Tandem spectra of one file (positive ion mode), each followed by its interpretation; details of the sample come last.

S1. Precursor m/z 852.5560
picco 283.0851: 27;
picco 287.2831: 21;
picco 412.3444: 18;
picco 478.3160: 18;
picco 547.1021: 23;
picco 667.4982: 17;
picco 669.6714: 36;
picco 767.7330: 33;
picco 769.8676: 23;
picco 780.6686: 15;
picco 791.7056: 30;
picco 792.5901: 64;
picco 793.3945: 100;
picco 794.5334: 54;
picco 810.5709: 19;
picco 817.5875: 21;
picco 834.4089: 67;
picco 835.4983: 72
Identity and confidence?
Tentative composition C43H83NO13P+. This ion alone may not settle the call. Eluted at 15.3 min.

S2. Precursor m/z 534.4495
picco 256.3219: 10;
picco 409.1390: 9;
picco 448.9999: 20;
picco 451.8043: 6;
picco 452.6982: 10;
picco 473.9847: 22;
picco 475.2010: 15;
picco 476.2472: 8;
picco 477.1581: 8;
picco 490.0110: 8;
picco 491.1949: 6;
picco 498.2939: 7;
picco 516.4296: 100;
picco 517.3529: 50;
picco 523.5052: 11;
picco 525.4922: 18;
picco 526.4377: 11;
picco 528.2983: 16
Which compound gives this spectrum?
Tentative composition C33H60NO4+. This scan alone may not settle the call. Much of the strong signal is not assigned to this ion. Eluted at 15.3 min.

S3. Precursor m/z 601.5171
picco 93.0695: 12 C7H9+;
picco 95.0851: 42 C7H11+;
picco 97.1008: 14 C7H13+;
picco 107.0853: 10 C8H11+;
picco 109.1009: 29 C8H13+;
picco 111.1166: 7 C8H15+;
picco 121.1010: 24 C9H13+;
picco 123.1166: 18 C9H15+;
picco 133.1010: 7 C10H13+;
picco 135.1167: 22 C10H15+;
picco 137.1323: 9 C10H17+;
picco 149.1323: 12 C11H17+;
picco 161.1324: 7 C12H17+;
picco 163.1479: 8 C12H19+;
picco 247.2419: 7 C18H31+;
picco 263.2368: 17 C18H31O+;
picco 265.2523: 19 C18H33O+;
picco 601.5184: 100 C39H69O4+ precursor
What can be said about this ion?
Likely formula C39H70O5 ([M+H-H2O]+, ion C39H69O4+). Eluted at 15.4 min.

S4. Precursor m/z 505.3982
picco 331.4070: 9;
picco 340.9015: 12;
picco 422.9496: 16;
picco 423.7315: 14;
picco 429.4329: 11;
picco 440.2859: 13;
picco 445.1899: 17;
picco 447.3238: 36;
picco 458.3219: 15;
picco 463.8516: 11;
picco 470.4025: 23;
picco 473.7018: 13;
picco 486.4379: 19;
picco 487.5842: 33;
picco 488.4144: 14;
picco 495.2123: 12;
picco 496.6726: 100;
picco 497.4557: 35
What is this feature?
Tentative composition C30H53N2O4+. This scan alone may not settle the call. Much of the strong signal is not assigned to this ion. Eluted at 15.5 min.

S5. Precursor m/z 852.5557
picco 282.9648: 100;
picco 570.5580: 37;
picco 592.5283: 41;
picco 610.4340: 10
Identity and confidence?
Tentative composition C43H83NO13P+. This ion alone may not settle the call. Eluted at 15.7 min.

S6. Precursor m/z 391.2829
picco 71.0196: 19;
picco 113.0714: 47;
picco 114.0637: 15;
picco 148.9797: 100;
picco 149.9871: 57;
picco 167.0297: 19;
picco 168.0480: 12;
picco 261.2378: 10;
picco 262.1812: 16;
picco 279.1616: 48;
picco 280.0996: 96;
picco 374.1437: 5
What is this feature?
Composition C24H39O4+; not identified further. This scan alone may not settle the call. Much of the strong signal is not assigned to this ion. Eluted at 15.7 min.

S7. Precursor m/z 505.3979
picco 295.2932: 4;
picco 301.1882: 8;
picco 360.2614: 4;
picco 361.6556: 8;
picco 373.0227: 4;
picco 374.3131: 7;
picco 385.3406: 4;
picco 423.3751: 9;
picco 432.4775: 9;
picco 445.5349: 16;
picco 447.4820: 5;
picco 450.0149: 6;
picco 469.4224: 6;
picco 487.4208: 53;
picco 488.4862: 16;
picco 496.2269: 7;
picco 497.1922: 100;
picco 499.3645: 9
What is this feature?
Tentative composition C30H53N2O4+. This scan alone may not settle the call. Much of the strong signal is not assigned to this ion. Eluted at 16.0 min.

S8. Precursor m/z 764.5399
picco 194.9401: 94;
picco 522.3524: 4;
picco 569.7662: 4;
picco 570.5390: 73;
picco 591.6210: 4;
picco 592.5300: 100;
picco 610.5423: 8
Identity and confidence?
Tentative composition C40H79NO10P+. This scan alone may not settle the call. Eluted at 16.0 min.

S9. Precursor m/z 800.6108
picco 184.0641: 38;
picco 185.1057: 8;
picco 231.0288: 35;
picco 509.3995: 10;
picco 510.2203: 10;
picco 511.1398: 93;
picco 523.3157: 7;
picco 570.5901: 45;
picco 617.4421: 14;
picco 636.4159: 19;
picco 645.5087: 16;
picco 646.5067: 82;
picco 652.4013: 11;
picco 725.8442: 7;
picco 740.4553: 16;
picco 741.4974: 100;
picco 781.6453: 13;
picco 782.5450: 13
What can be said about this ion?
Tentative composition C45H87NO8P+. This scan alone may not settle the call. Much of the strong signal is not assigned to this ion. Eluted at 16.0 min.

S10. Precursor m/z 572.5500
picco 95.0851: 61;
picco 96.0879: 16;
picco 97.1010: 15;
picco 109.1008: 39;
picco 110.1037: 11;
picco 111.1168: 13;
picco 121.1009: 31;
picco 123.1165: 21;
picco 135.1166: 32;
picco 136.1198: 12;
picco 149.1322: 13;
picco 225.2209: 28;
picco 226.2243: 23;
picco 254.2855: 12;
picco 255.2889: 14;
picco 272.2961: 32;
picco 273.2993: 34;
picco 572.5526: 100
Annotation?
Small ions: 149.1322 C11H17+, 135.1166 C10H15+, 123.1165 C9H15+, 121.1009 C9H13+, 111.1168 C8H15+, 109.1008 C8H13+, 97.1010 C7H13+, 95.0851 C7H11+. No formula scored well. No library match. Eluted at 16.1 min.

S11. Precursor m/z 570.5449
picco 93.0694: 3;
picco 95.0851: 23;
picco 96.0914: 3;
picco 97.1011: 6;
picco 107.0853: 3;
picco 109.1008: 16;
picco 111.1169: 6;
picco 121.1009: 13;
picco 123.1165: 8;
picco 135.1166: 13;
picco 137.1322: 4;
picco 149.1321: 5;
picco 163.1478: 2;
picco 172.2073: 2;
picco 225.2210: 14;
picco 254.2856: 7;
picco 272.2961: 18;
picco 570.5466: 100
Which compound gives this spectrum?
Small ions: 163.1478 C12H19+, 149.1321 C11H17+, 137.1322 C10H17+, 135.1166 C10H15+, 123.1165 C9H15+, 121.1009 C9H13+, 111.1169 C8H15+, 109.1008 C8H13+, 107.0853 C8H11+, 97.1011 C7H13+, 95.0851 C7H11+, 93.0694 C7H9+. No formula scored well. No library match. Eluted at 16.1 min.

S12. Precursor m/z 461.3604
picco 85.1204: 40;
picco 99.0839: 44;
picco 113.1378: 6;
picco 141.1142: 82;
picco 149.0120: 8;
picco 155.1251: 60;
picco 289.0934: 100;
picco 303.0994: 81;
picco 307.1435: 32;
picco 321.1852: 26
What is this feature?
Composition C29H49O4+; not identified further. This scan alone may not settle the call. Much of the strong signal is not assigned to this ion. Eluted at 16.3 min.

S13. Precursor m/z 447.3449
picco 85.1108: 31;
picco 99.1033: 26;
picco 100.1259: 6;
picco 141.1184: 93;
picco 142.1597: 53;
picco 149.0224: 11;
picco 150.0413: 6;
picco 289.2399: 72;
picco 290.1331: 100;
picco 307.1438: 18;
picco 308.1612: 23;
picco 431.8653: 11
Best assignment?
Tentative composition C28H47O4+. This scan alone may not settle the call. Much of the strong signal is not assigned to this ion. Eluted at 16.3 min.

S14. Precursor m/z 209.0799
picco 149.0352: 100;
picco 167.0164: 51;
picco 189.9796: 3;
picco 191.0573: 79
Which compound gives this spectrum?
Tentative composition C11H13O4+. This scan alone may not settle the call. Much of the strong signal is not assigned to this ion. Eluted at 16.3 min.

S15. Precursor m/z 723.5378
picco 146.9815: 12 C2H5NaO4P+;
picco 540.4739: 100;
picco 664.4661: 40 C36H68NNaO6P+;
picco 723.5410: 3 C39H77N2NaO6P+ precursor
Identity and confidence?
Tentatively the lipid SM 34:2;O2 (C39H77N2O6P, [M+Na]+). Eluted at 16.3 min.

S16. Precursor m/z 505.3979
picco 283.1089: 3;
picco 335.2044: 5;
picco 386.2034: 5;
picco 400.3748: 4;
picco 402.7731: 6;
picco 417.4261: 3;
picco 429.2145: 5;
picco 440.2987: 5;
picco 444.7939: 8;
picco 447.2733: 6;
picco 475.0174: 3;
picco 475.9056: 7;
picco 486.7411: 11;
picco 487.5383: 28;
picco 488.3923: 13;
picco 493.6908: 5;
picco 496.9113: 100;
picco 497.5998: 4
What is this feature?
Tentative composition C30H53N2O4+. This scan alone may not settle the call. Much of the strong signal is not assigned to this ion. Eluted at 16.5 min.

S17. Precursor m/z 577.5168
picco 121.0548: 3;
picco 123.0695: 6;
picco 137.0449: 8;
picco 149.0825: 5;
picco 151.1455: 7;
picco 163.1942: 6;
picco 165.1376: 8;
picco 177.1673: 4;
picco 221.2644: 4;
picco 237.1985: 8;
picco 239.1795: 51 C18H23+;
picco 247.2328: 19;
picco 265.2509: 100 C18H33O+;
picco 321.2834: 28;
picco 503.5895: 20;
picco 521.6167: 4;
picco 559.5795: 4
Best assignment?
Tentative composition C37H69O4+. Eluted at 16.7 min.

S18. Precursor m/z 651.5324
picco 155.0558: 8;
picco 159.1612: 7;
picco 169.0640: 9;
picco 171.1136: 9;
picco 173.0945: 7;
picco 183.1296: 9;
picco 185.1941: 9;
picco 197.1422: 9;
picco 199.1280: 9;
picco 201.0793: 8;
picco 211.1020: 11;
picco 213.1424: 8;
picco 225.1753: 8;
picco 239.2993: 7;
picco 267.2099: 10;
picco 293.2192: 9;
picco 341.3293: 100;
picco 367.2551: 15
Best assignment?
Composition C43H71O4+; not identified further. This scan alone may not settle the call. Much of the strong signal is not assigned to this ion. Eluted at 16.7 min.

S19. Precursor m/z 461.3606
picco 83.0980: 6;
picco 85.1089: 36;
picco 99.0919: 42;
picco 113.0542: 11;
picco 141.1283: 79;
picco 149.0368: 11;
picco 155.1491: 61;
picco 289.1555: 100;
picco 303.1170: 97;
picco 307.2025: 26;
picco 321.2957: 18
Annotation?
Tentative composition C29H49O4+. This scan alone may not settle the call. Much of the strong signal is not assigned to this ion. Eluted at 16.8 min.

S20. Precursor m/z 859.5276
picco 282.9626: 100;
picco 577.5112: 38;
picco 599.5248: 42 C36H71O6+;
picco 617.5154: 6
Identity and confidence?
Likely formula C43H81O13P ([M+Na]+, ion C43H81NaO13P+). Class: Glycerophospholipids. This scan alone may not settle the call. Eluted at 16.8 min.

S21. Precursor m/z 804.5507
picco 184.0243: 100 C7H6NO5+;
picco 620.4550: 5;
picco 743.5041: 4;
picco 744.4618: 29;
picco 745.4498: 11
What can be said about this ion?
Likely formula C46H78NO8P ([M+H]+, ion C46H79NO8P+). Class: Glycerophospholipids. This scan alone may not settle the call. Eluted at 16.9 min.

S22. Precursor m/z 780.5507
picco 184.0003: 100 C3H7NO6P+;
picco 596.4597: 8;
picco 597.4631: 3;
picco 719.5184: 7;
picco 720.4513: 58;
picco 721.4351: 21
Identity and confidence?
Probably PC 36:5, C44H78NO8P, as [M+H]+. This scan alone may not settle the call. Eluted at 17.0 min.

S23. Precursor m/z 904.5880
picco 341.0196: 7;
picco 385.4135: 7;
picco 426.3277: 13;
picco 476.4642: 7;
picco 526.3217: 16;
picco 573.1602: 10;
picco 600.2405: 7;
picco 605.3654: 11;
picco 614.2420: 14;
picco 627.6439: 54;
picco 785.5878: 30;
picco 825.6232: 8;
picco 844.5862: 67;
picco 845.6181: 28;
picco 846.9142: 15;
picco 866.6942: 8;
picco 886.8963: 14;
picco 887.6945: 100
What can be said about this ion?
Tentative composition C47H87NO13P+. Eluted at 17.1 min.

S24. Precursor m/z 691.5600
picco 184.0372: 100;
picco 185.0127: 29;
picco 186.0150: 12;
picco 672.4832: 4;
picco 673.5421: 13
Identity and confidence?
Likely inorganic or metal-containing ion. This scan alone may not settle the call. Eluted at 17.1 min.

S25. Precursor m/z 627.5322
picco 91.0537: 19 C7H7+;
picco 93.0694: 11 C7H9+;
picco 95.0851: 30 C7H11+;
picco 97.1007: 10 C7H13+;
picco 105.0695: 16 C8H9+;
picco 107.0851: 8 C8H11+;
picco 109.1008: 18 C8H13+;
picco 117.0696: 8 C9H9+;
picco 119.0852: 21 C9H11+;
picco 121.1008: 8 C9H13+;
picco 123.1165: 11 C9H15+;
picco 131.0851: 8 C10H11+;
picco 133.1009: 17 C10H13+;
picco 147.1165: 9 C11H15+;
picco 203.1790: 21 C15H23+;
picco 341.3042: 100 C21H41O3+;
picco 395.3142: 11 C24H43O4+;
picco 627.5334: 41 C41H71O4+ precursor
Annotation?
Tentative composition C41H71O4+. Eluted at 17.3 min.

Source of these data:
Species: Homo sapiens
Mass spectrometer: LTQ Velos ETD
Sample: method: LC-MS/MS lipidomics positive mode; clinical group: undiagnosed disease network participant (proband or relative); material: blood plasma
Study: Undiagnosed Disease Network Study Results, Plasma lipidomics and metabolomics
